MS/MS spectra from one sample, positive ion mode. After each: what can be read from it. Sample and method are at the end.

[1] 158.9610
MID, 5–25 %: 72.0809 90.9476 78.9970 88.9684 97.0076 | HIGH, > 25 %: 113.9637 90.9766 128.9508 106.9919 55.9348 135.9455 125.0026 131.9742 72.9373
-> Reads as inorganic or metal-containing ion. Estimated probability 0.80. Observed at 3.1 min.

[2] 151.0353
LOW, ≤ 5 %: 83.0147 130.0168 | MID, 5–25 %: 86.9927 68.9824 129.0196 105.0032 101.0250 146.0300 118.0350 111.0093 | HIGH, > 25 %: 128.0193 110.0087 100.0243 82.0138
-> Probably not a sample metabolite as such: magnesium adduct ion, MgC5H7N2O2+. Estimated probability 0.79. Observed at 3.1 min.

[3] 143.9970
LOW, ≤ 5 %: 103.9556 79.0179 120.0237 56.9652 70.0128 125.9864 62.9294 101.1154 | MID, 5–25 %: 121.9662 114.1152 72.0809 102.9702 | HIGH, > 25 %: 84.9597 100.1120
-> Reads as inorganic or metal-containing ion. This scan alone may not settle the call. Estimated probability 0.78. Observed at 3.1 min.

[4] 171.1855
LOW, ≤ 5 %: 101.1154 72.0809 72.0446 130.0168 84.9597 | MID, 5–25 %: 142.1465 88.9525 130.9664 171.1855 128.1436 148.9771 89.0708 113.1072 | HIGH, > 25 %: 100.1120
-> Likely formula C10H22N2 ([M+H]+, ion C10H23N2+). Estimated probability 0.87. Observed at 3.1 min.
Chance of each structure for C10H22N2 [M+H]+: N,N,N',N'-tetraethylethene-1,2-diamine, CCN(C=CN(CC)CC)CC (0.17); not listed (0.83)
Peak assignments: 171.1855 C10H23N2+ (precursor); 128.1436 C8H18N+; 113.1072 C6H13N2+; 100.1120 C6H14N+; 72.0809 C4H10N+

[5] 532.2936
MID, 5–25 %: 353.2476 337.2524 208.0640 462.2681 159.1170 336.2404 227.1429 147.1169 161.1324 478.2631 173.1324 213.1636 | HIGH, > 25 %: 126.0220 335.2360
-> Likely formula C26H45NO8S ([M+H]+, ion C26H46NO8S+). Likely class: Steroids and steroid derivatives. Estimated probability 0.84. Observed at 3.2 min.
Chance of each structure for C26H45NO8S [M+H]+: CC(CCC(=O)NCCS(=O)(=O)O)C1CCC2(O)C3C(O)CC4CC(O)CC(O)C4(C)C3CCC12C (0.08); CC(CCC(=O)NCCS(=O)(=O)O)C1CCC2C3C(O)C(O)C4CC(O)C(O)CC4(C)C3CCC12C (in silico) (0.05); CC(CCC(=O)NCCS(=O)(=O)O)C1CCC2C3C(OO)C(O)C4CC(O)CCC4(C)C3CCC12C (in silico) (0.03); not listed (0.84)
Peak assignments: 478.2631 C26H40NO5S+; 353.2476 C24H33O2+; 337.2524 C24H33O+; 335.2360 C24H31O+; 227.1429 C16H19O+; 213.1636 C16H21+; 208.0640 C7H14NO4S+; 173.1324 C13H17+; 161.1324 C12H17+; 159.1170 C12H15+; 147.1169 C11H15+; 126.0220 C2H8NO3S+

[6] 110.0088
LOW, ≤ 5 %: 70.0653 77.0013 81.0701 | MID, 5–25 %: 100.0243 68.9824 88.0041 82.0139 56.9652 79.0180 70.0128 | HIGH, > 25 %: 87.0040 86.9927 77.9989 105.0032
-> Probably not a sample metabolite as such: magnesium adduct ion, MgC3H4NO2+. Estimated probability 0.94. Observed at 3.2 min.

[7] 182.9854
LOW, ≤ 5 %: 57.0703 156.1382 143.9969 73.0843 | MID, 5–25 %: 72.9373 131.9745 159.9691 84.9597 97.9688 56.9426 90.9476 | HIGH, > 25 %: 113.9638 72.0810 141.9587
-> Probably not a sample metabolite as such: iron adduct ion, FeC5H7N2O2+. Estimated probability 0.82. Observed at 3.3 min.

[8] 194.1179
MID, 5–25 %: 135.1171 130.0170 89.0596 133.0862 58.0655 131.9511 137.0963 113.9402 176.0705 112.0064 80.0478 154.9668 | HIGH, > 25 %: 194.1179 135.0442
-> Tentative composition C11H16NO2+. Observed at 3.4 min.

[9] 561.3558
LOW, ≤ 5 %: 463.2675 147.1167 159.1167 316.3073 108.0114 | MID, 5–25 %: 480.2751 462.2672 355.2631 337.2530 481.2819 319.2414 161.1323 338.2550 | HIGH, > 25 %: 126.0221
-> Tentative composition C28H53N2O7S+. This scan alone may not settle the call. Estimated probability 0.71. Observed at 3.4 min.
Chance of each structure for C28H49NO7S [M+NH4]+: CCC1C(O)C2C3CCC(C(C)CCC(=O)NCCS(=O)(=O)O)C3(C)CC(O)C2C2(C)CCC(O)CC12 (0.24); CC(CC(C)C1CCC2C3C(O)C(C)C4CC(O)CCC4(C)C3CC(O)C12C)C(=O)NCCS(=O)(=O)O (0.05); not listed (0.71)
Peak assignments: 462.2672 C26H40NO4S+; 338.2550 C16H36NO6+; 337.2530 C16H37N2O3S+; 319.2414 C16H35N2O2S+; 161.1323 C12H17+; 159.1167 C12H15+; 147.1167 C11H15+; 126.0221 C2H8NO3S+; 108.0114 C2H6NO2S+

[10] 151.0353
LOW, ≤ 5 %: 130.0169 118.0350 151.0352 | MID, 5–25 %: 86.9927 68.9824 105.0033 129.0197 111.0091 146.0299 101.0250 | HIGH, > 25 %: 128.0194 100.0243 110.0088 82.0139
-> Probably not a sample metabolite as such: magnesium adduct ion, MgC5H7N2O2+. Estimated probability 0.79. Observed at 3.5 min.

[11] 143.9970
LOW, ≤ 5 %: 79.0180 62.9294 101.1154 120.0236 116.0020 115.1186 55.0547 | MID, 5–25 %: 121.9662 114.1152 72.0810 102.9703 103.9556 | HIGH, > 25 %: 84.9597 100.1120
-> Reads as inorganic or metal-containing ion. This scan alone may not settle the call. Estimated probability 0.78. Observed at 3.5 min.

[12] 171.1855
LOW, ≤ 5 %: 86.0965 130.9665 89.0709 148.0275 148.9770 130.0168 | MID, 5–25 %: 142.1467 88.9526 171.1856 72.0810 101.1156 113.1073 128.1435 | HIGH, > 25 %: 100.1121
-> Likely formula C10H22N2 ([M+H]+, ion C10H23N2+). Estimated probability 0.88. Observed at 3.5 min.
Chance of each structure for C10H22N2 [M+H]+: N,N,N',N'-tetraethylethene-1,2-diamine, CCN(C=CN(CC)CC)CC (0.17); not listed (0.83)
Peak assignments: 171.1856 C10H23N2+ (precursor); 128.1435 C8H18N+; 113.1073 C6H13N2+; 100.1121 C6H14N+; 86.0965 C5H12N+; 72.0810 C4H10N+

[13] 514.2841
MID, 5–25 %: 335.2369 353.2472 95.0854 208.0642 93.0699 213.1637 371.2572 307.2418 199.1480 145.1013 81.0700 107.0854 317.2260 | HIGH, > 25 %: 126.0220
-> Tentatively CC(CCC(=O)NCCS(=O)(=O)O)C1CCC2C3C(O)CC4CC(=O)CCC4(C)C3CC(O)C12C or a related isomer (C26H43NO7S, [M+H]+). Likely class: Steroids and steroid derivatives. Estimated probability 0.69. Observed at 3.6 min.
Peak assignments: 371.2572 C24H35O3+; 353.2472 C24H33O2+; 335.2369 C24H31O+; 317.2260 C24H29+; 307.2418 C23H31+; 213.1637 C16H21+; 208.0642 C7H14NO4S+; 199.1480 C15H19+; 145.1013 C11H13+; 126.0220 C2H8NO3S+; 107.0854 C8H11+; 95.0854 C7H11+; 93.0699 C7H9+; 81.0700 C6H9+

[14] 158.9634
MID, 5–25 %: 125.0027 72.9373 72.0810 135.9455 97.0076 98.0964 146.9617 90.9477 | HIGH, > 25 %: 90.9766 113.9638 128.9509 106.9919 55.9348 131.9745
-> Reads as inorganic or metal-containing ion. Estimated probability 0.80. Observed at 3.6 min.

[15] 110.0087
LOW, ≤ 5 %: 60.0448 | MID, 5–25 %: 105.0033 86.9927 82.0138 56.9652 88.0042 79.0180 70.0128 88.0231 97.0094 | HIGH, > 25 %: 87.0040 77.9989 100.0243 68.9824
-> Probably not a sample metabolite as such: magnesium adduct ion, MgC3H4NO2+. Estimated probability 0.96. Observed at 3.7 min.

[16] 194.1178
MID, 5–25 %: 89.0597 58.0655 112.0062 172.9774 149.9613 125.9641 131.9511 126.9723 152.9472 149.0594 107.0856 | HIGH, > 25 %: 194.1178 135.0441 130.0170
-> Tentative composition C11H16NO2+. This scan alone may not settle the call. Observed at 3.7 min.

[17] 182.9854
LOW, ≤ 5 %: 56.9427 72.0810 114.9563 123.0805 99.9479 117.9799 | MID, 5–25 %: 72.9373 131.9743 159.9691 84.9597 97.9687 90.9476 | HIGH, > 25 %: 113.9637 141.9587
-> Reads as inorganic or metal-containing ion. Estimated probability 0.80. Observed at 3.8 min.

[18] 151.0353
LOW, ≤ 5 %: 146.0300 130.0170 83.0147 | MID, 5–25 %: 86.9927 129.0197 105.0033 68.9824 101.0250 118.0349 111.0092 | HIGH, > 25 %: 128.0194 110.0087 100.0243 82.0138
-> Probably not a sample metabolite as such: magnesium adduct ion, MgC5H7N2O2+. Estimated probability 0.79. Observed at 3.9 min.

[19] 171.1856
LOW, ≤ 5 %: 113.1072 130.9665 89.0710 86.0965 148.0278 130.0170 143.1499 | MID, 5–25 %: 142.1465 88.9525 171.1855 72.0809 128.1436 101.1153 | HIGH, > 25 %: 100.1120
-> Likely formula C10H22N2 ([M+H]+, ion C10H23N2+). Estimated probability 0.88. Observed at 3.9 min.
Chance of each structure for C10H22N2 [M+H]+: N,N,N',N'-tetraethylethene-1,2-diamine, CCN(C=CN(CC)CC)CC (0.17); not listed (0.83)
Peak assignments: 171.1855 C10H23N2+ (precursor); 128.1436 C8H18N+; 113.1072 C6H13N2+; 100.1120 C6H14N+; 72.0809 C4H10N+

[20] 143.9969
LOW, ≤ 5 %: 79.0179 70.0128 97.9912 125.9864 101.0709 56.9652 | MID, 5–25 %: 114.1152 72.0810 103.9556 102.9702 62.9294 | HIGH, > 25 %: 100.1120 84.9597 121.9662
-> Unassigned. Observed at 3.9 min.

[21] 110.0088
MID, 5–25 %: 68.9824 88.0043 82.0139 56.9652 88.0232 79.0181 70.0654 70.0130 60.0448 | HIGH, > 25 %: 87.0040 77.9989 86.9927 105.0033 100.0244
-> Probably not a sample metabolite as such: magnesium adduct ion, MgC3H4NO2+. Estimated probability 0.94. Observed at 3.9 min.

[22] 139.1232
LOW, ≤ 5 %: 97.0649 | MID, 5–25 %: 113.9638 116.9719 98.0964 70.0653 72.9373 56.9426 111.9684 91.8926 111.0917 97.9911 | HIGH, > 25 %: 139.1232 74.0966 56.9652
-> Tentative composition C8H15N2+. The call may need more than this one scan. Observed at 3.9 min.

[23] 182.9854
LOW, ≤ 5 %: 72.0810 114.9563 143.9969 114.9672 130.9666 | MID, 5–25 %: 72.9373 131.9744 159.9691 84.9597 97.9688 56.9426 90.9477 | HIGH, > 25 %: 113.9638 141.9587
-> Reads as inorganic or metal-containing ion. Estimated probability 0.80. Observed at 4.0 min.

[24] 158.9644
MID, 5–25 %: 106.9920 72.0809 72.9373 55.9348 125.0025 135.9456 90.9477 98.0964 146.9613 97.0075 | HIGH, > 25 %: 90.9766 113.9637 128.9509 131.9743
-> Reads as inorganic or metal-containing ion. Estimated probability 0.80. Observed at 4.0 min.

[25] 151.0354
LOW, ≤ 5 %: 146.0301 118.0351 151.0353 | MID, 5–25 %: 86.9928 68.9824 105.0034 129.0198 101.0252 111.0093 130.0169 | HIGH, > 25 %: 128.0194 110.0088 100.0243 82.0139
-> Probably not a sample metabolite as such: magnesium adduct ion, MgC5H7N2O2+. Estimated probability 0.79. Observed at 4.0 min.

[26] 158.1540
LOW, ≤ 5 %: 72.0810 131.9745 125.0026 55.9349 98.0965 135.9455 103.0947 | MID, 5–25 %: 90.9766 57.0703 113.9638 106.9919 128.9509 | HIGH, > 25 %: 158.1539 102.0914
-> Likely formula C9H19NO ([M+H]+, ion C9H20NO+). Estimated probability 0.88. Observed at 4.1 min.
Chance of each structure for C9H19NO [M+H]+: N-(2-methylpropyl)pentanamide, CCCCC(=O)NCC(C)C (0.11); 3-methyl-N-(2-methylpropyl)butanamide, CC(C)CNC(=O)CC(C)C (0.08); N,N-dibutylformamide, CCCCN(C=O)CCCC (0.04); not listed (0.77)
Peak assignments: 158.1539 C9H20NO+ (precursor); 102.0914 C5H12NO+; 98.0965 C6H12N+; 72.0810 C4H10N+; 57.0703 C4H9+

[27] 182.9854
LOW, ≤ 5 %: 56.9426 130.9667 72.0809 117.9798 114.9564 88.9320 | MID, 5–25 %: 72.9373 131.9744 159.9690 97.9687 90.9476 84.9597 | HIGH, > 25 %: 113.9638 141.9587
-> Reads as inorganic or metal-containing ion. Estimated probability 0.80. Observed at 4.1 min.

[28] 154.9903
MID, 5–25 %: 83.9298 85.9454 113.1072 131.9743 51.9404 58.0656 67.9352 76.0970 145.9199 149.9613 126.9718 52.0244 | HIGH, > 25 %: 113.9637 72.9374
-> Reads as inorganic or metal-containing ion. Estimated probability 0.80. Observed at 4.2 min.

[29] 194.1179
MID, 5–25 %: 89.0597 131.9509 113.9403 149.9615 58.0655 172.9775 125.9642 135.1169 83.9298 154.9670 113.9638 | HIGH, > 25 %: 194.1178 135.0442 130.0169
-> Tentative composition C11H16NO2+. This scan alone may not settle the call. Observed at 4.2 min.

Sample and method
Organism or sample type: Mus sp.
Acquired on: Q Exactive
Preparation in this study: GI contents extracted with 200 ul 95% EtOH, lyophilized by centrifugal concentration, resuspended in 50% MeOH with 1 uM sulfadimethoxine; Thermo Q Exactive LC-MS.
Material: small intestine lumen contents
Data set: Mice GI lumen contents
